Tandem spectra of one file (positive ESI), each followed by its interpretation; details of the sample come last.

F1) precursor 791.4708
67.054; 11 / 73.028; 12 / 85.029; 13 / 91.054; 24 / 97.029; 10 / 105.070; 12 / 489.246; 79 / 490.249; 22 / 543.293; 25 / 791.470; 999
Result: By mass alone: 105.070 C8H9+, 97.029 C5H5O2+, 91.054 C7H7+, 85.029 C4H5O2+, 73.028 C3H5O2+, 67.054 C5H7+. It comes off at 20.4 min.

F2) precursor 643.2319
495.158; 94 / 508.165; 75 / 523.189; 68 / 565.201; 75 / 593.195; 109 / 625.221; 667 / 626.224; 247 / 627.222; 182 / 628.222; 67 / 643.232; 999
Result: Losses from the precursor: H2O to 625.221. Formula candidates: C35H35N2O10+ (score 0.48, explains 85%). It comes off at 20.4 min.

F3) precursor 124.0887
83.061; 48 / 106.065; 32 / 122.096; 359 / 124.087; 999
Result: Likely formula C6H9N3 ([M+H]+, ion C6H10N3+). It comes off at 20.3 min.

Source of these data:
Sample origin: Pseudo-nitzschia multistriata
Instrument: Bruker Daltonics maXis series
Sample metadata: medium: artificial sea water; material: cell pellet endo-metabolites
Title: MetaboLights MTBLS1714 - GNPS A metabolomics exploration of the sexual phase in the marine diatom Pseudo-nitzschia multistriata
